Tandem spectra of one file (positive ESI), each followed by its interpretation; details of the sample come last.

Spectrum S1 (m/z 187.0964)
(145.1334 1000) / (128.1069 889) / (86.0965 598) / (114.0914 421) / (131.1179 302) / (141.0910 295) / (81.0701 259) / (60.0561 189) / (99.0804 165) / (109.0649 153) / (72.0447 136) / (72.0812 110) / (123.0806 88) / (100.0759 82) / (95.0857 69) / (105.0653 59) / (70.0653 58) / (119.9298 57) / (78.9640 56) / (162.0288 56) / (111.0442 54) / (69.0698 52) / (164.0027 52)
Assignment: Mass differences fit CH2O2 to 141.0910. Small ions: 141.0910 C8H13O2+, 123.0806 C8H11O+, 114.0914 C6H12NO+, 111.0442 C6H7O2+, 109.0649 C7H9O+, 99.0804 C6H11O+, 95.0857 C7H11+, 81.0701 C6H9+, 70.0653 C4H8N+, 69.0698 C5H9+. Eluted at 40 s.

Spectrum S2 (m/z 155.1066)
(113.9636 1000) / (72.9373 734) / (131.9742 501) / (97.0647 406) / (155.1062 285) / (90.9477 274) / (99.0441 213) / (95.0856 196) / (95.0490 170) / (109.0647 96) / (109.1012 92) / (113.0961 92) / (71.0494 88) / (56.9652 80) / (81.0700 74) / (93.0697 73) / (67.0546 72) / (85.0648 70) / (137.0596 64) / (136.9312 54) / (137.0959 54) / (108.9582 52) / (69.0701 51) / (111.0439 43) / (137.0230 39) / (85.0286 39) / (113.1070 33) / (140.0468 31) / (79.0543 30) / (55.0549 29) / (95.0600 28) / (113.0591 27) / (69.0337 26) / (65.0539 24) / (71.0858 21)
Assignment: Likely formula C9H14O2 ([M+H]+, ion C9H15O2+). Some main peaks are unassigned, so the spectrum may be mixed. Eluted at 41 s.

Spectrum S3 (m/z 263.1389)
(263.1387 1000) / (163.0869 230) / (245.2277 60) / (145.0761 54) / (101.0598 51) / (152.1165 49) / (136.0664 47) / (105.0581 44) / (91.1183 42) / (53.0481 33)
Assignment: Likely formula C14H18N2O3 ([M+H]+, ion C14H19N2O3+). Confidence 0.76. Eluted at 43 s.
Annotated peaks: 101.0598: C5H9O2+ loss of C9H10N2O; 105.0581: C7H7N+•; 145.0761: C9H9N2+ loss of C5H10O3; 163.0869: C9H11N2O+ loss of C5H8O2; 263.1387: C14H19N2O3+ precursor
Ranked candidates for C14H18N2O3 [M+H]+: Cc1cnc2c(c1)c(CO)cn2C(=O)OC(C)(C)C 0.11; other 0.89

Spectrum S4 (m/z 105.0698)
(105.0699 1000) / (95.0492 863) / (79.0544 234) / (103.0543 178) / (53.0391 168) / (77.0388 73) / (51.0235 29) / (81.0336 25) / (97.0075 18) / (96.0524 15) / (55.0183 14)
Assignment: The ion is C8H9+. Eluted at 44 s.

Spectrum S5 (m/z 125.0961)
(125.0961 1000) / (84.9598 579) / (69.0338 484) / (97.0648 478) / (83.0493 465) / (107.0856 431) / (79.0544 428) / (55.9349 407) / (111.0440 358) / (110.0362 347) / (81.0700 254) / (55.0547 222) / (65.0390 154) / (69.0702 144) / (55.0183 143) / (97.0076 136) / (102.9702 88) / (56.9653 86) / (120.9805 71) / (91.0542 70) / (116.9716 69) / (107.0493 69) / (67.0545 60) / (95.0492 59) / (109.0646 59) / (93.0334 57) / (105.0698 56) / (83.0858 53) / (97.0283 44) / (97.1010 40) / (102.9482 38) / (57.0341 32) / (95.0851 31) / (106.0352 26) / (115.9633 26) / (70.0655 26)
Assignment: Likely formula C8H12O ([M+H]+, ion C8H13O+). Confidence 0.76. Eluted at 45 s.
Annotated peaks: 55.0183: C3H3O+ loss of C5H10; 55.0547: C4H7+ loss of C4H6O; 57.0341: C3H5O+ loss of C5H8; 65.0390: C5H5+ loss of C3H8O; 67.0545: C5H7+ loss of C3H6O; 69.0338: C4H5O+ loss of C4H8; 69.0702: C5H9+ loss of C3H4O; 79.0544: C6H7+ loss of C2H6O; 81.0700: C6H9+ loss of C2H4O; 83.0493: C5H7O+ loss of C3H6; 83.0858: C6H11+ loss of C2H2O; 91.0542: C7H7+ loss of CH6O; 95.0492: C6H7O+ loss of C2H6; 95.0851: C7H11+ loss of CH2O; 97.0648: C6H9O+ loss of C2H4; 97.1010: C7H13+ loss of CO; 107.0856: C8H11+ loss of H2O; 109.0646: C7H9O+ loss of CH4; 125.0961: C8H13O+ precursor

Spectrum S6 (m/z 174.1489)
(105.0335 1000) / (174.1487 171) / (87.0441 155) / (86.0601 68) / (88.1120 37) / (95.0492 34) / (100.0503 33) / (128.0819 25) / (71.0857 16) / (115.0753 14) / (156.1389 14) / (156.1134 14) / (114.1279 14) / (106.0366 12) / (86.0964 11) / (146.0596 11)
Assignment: Ion formula probably C9H20NO2+. Some main peaks are unassigned, so the spectrum may be mixed. Eluted at 45 s.

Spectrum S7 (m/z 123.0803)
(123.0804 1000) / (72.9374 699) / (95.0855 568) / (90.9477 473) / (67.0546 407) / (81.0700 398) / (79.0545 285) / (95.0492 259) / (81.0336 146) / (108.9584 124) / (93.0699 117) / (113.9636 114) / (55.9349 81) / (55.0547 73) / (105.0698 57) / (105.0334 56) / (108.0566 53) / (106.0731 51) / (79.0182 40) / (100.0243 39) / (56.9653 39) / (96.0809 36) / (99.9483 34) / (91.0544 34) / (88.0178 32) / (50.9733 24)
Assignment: The ion is C8H11O+. Confidence 1.00. Eluted at 46 s.
Annotated peaks: 55.0547: C4H7+ loss of C4H4O; 67.0546: C5H7+ loss of C3H4O; 79.0182: C5H3O+ loss of C3H8; 79.0545: C6H7+ loss of C2H4O; 81.0336: C5H5O+ loss of C3H6; 81.0700: C6H9+ loss of C2H2O; 91.0544: C7H7+ loss of CH4O; 93.0699: C7H9+ loss of CH2O; 95.0492: C6H7O+ loss of C2H4; 95.0855: C7H11+ loss of CO; 105.0698: C8H9+ loss of H2O; 123.0804: C8H11O+ precursor

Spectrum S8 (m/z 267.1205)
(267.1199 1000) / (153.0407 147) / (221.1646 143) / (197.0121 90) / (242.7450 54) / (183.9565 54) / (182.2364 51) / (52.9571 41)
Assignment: Ion formula probably C12H20NaO5+. This scan alone may not settle the call. Eluted at 48 s.

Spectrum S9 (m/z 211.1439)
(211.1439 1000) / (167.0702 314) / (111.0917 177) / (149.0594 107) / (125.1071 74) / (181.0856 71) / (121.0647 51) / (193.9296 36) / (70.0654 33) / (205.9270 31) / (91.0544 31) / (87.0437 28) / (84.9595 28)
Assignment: The ion is C11H19N2O2+. This scan alone may not settle the call. Eluted at 49 s.

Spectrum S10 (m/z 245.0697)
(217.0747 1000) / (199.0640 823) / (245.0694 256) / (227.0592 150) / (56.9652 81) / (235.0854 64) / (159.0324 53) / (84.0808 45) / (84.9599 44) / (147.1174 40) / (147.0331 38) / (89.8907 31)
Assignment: Reads as metal adduct ion. Confidence 0.85. Eluted at 50 s.

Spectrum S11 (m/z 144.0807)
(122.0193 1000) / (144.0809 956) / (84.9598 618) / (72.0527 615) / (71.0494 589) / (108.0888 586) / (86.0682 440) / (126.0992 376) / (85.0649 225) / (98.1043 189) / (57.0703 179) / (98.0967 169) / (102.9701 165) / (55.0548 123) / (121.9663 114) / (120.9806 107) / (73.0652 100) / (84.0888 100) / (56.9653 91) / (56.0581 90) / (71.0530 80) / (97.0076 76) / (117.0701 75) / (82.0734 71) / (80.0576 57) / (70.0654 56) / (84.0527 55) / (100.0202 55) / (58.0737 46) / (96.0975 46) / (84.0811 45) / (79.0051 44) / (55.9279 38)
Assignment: Ion formula probably C10H10N+. This scan alone may not settle the call. Some main peaks are unassigned, so the spectrum may be mixed. Eluted at 51 s.

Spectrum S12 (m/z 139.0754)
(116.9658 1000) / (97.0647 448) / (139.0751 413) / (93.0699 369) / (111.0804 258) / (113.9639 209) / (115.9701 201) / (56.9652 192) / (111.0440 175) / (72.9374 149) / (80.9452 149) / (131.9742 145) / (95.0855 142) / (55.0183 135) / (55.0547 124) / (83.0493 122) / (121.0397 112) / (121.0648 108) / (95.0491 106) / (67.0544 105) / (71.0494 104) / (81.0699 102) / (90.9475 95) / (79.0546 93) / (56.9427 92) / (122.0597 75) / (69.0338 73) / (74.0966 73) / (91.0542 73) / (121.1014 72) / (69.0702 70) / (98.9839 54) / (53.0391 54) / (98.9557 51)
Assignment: The ion is C8H11O2+. Confidence 0.96. Eluted at 51 s.
Annotated peaks: 53.0391: C4H5+ loss of C4H6O2; 55.0183: C3H3O+ loss of C5H8O; 55.0547: C4H7+ loss of C4H4O2; 67.0544: C5H7+ loss of C3H4O2; 69.0338: C4H5O+ loss of C4H6O; 69.0702: C5H9+ loss of C3H2O2; 71.0494: C4H7O+ loss of C4H4O; 79.0546: C6H7+ loss of C2H4O2; 81.0699: C6H9+ loss of C2H2O2; 83.0493: C5H7O+ loss of C3H4O; 91.0542: C7H7+ loss of CH4O2; 93.0699: C7H9+ loss of CH2O2; 95.0491: C6H7O+ loss of C2H4O; 95.0855: C7H11+ loss of CO2; 97.0647: C6H9O+ loss of C2H2O; 111.0440: C6H7O2+ loss of C2H4; 111.0804: C7H11O+ loss of CO; 121.0648: C8H9O+ loss of H2O; 139.0751: C8H11O2+ precursor

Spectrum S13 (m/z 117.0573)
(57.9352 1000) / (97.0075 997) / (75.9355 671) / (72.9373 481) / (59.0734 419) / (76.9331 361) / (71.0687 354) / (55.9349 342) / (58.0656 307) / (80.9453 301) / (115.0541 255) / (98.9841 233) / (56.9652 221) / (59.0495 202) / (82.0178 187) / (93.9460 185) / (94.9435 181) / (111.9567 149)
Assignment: Not annotated. Eluted at 54 s.

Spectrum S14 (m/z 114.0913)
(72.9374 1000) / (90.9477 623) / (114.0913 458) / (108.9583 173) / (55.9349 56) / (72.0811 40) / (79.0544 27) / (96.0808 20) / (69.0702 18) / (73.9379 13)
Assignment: Ion formula probably C6H12NO+. Some main peaks are unassigned, so the spectrum may be mixed. Eluted at 54 s.

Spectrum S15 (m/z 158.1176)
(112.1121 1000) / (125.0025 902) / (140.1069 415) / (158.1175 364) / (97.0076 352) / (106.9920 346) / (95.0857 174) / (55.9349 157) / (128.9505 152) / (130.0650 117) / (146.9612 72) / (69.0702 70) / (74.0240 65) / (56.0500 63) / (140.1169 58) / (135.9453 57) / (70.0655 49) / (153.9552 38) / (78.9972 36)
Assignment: The ion is C8H16NO2+. Eluted at 54 s.

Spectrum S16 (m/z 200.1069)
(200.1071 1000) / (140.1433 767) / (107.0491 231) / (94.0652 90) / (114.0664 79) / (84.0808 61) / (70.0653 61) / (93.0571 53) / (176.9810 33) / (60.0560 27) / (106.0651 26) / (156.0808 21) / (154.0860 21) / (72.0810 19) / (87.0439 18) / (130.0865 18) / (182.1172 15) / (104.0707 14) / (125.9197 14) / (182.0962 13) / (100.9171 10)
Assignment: Likely formula C13H13NO ([M+H]+, ion C13H14NO+). Eluted at 55 s.

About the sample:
Source given for the study: environmental samples
MS platform: Q Exactive
Preparation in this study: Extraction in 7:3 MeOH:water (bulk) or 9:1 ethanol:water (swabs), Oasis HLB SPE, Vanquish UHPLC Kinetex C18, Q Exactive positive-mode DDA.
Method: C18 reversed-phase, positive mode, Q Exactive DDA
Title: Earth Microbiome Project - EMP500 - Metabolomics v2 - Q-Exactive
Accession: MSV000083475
